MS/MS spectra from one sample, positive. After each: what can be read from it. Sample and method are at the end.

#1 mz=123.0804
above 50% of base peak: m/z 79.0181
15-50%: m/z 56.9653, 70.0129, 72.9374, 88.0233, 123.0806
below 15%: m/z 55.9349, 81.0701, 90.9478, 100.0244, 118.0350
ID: C8H11O+; most likely C8H10O as [M+H]+. No structure assigned. Observed at 5.3 min.

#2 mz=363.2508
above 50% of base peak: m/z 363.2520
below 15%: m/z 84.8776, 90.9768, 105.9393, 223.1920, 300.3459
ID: The ion is C20H36NaO4+. This scan alone may not settle the call. Observed at 5.3 min.

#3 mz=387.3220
above 50% of base peak: m/z 115.0868 [C5H11N2O+]
15-50%: m/z 70.0655 [C4H8N+]
below 15%: m/z 90.0517, 116.0708 [C5H10NO2+], 116.0903, 130.0496 [C5H8NO3+], 183.1570, 336.3420, 345.1568, 351.3009 [C21H39N2O2+ (2 H2O lost)], 369.3098
ID: [M+H]+ of C21H42N2O4; a weak lead is 3-hydroxyhexadecanoyl ornithine, CCCCCCCCCCCCCC(O)CC(=O)NC(CCCN)C(=O)O or something close to it. Likely class: Carboxylic acids and derivatives. Observed at 5.5 min.
Chance of each structure for C21H42N2O4 [M+H]+: 3-hydroxyhexadecanoyl ornithine, CCCCCCCCCCCCCC(O)CC(=O)NC(CCCN)C(=O)O (56%); something else (44%)

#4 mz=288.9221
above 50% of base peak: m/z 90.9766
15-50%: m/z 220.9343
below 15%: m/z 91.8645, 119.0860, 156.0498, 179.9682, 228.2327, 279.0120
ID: Reads as inorganic or metal-containing ion. Observed at 4.9 min.

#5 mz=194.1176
above 50% of base peak: m/z 135.0441 [C8H7O2+ (C3H9N lost)], 194.1177 [C11H16NO2+ precursor]
15-50%: m/z 58.0656 [C3H8N+ (C8H8O2 lost)]
below 15%: m/z 84.9599, 91.8681, 95.0858, 107.0491 [C7H7O+ (C4H9NO lost)], 136.0476, 138.0532, 153.0548, 189.0437
ID: Tentatively (4-carboxyphenyl)methyl-trimethylazanium, C[N+](C)(C)Cc1ccc(C(=O)O)cc1 (C11H16NO2, [M]+). Observed at 5.3 min.
Chance of each structure for C11H16NO2 [M]+: (4-carboxyphenyl)methyl-trimethylazanium, C[N+](C)(C)Cc1ccc(C(=O)O)cc1 (57%); (3-carboxyphenyl)methyl-trimethylazanium, C[N+](C)(C)Cc1cccc(C(=O)O)c1 (6%); something else (37%)

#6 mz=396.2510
above 50% of base peak: m/z 224.2375 [C15H30N+ (C3H9O6P lost)]
15-50%: m/z 84.0810 [C5H10N+], 242.2473 [C15H32NO+ (C3H7O5P lost)], 378.2422
below 15%: m/z 51.8965, 57.0673, 83.0856 [C6H11+], 109.0835, 131.0847 [C10H11+], 155.0108 [C3H8O5P+], 159.9570, 225.2419, 237.7522, 396.2491 [C18H39NO6P+ precursor]
ID: C18H39NO6P+; most likely C18H38NO6P as [M+H]+. No structure assigned. Observed at 5.4 min.

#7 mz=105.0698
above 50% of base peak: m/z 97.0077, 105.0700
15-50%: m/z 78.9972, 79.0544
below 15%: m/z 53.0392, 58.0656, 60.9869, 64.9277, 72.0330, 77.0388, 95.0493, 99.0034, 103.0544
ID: The ion is C8H9+. Observed at 5.0 min.

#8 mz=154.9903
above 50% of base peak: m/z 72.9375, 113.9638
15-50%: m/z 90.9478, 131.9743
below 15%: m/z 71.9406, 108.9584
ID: Reads as inorganic or metal-containing ion. Observed at 5.3 min.

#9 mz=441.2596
above 50% of base peak: m/z 155.0103 [C3H8O5P+]
15-50%: m/z 98.9842 [H4O4P+], 173.0210 [C3H10O6P+], 299.2582 [C18H35O3+ (C2H7O5P lost)]
below 15%: m/z 55.0549, 57.0340, 57.0704 [C4H9+], 62.0441, 62.0606, 69.0702 [C5H9+], 70.1045, 71.0855 [C5H11+], 83.0855 [C6H11+], 95.0855 [C7H11+], 97.1013 [C7H13+], 145.8916, 156.0138, 229.0471 [C6H14O7P+], 300.2617
ID: Tentatively the lipid LPG O-14:1 (C20H41O8P, [M+H]+). Observed at 5.9 min.

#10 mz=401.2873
above 50% of base peak: m/z 401.2878 [C20H42NaO6+ precursor]
15-50%: m/z 115.0364 [C3H8NaO3+]
below 15%: m/z 91.8667, 309.2416 [C19H33O3+ (CH9NaO3 lost)], 313.6626, 383.3313
ID: C20H42NaO6+; most likely C20H42O6 as [M+Na]+. No structure assigned. Observed at 6.0 min.

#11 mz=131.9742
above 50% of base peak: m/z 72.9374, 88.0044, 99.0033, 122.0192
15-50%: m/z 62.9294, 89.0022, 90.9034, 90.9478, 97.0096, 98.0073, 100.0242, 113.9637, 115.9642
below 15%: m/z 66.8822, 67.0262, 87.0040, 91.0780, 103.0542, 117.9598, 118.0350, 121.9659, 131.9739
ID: Reads as inorganic or metal-containing ion. Observed at 5.6 min.

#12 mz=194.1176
above 50% of base peak: m/z 135.0441 [C8H7O2+ (C3H9N lost)], 194.1176 [C11H16NO2+ precursor]
15-50%: m/z 58.0657 [C3H8N+ (C8H8O2 lost)]
below 15%: m/z 84.9599, 107.0492 [C7H7O+ (C4H9NO lost)], 111.9685, 136.0476, 167.0712
ID: Tentatively (4-carboxyphenyl)methyl-trimethylazanium, C[N+](C)(C)Cc1ccc(C(=O)O)cc1 (C11H16NO2, [M]+). Observed at 5.8 min.
Chance of each structure for C11H16NO2 [M]+: (4-carboxyphenyl)methyl-trimethylazanium, C[N+](C)(C)Cc1ccc(C(=O)O)cc1 (57%); (3-carboxyphenyl)methyl-trimethylazanium, C[N+](C)(C)Cc1cccc(C(=O)O)c1 (6%); something else (37%)

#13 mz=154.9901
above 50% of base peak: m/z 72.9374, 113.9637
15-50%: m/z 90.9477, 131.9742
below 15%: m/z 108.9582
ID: Reads as inorganic or metal-containing ion. Observed at 5.8 min.

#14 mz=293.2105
above 50% of base peak: m/z 293.2097 [C18H29O3+ precursor]
below 15%: m/z 81.0697 [C6H9+], 90.9767, 95.0852 [C7H11+ (C11H18O3 lost)], 151.1120 [C10H15O+ (C8H14O2 lost)], 179.0682, 197.9158, 229.9002
ID: The ion is C18H29O3+. This scan alone may not settle the call. Observed at 6.0 min.
Chance of each structure for C18H28O3 [M+H]+: 3-[(E)-tetradec-1-enyl]furan-2,5-dione, CCCCCCCCCCCCC=CC1=CC(=O)OC1=O (12%); 1-(2,6-dihydroxyphenyl)dodecan-1-one, CCCCCCCCCCCC(=O)c1c(O)cccc1O (4%); something else (84%)

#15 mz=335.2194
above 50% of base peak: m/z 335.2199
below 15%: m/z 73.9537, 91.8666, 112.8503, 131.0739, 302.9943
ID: Ion formula probably C18H32NaO4+. Observed at 5.7 min.

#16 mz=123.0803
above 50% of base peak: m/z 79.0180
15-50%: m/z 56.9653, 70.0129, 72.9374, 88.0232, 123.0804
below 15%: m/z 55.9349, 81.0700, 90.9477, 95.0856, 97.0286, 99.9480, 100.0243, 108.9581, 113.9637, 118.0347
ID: C8H11O+; most likely C8H10O as [M+H]+. No structure assigned. Some main peaks are unassigned, so the spectrum may be mixed. Observed at 5.8 min.

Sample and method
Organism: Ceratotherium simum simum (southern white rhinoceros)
Acquired on: Q Exactive
Study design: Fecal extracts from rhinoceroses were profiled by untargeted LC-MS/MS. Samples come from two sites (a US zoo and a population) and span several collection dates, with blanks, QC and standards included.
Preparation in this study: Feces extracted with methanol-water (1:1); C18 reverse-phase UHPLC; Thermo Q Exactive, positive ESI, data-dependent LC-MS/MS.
Setting: zoo
Extract: methanol-water (1:1)
Latitude and longitude as deposited: 32.88 N, 117.23 W
Sex: female
Health: healthy
Material: feces
Method: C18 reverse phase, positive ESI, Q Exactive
Dataset: SD Zoo - Rhino fecal samples 2019
Keywords: Rhino, fecal
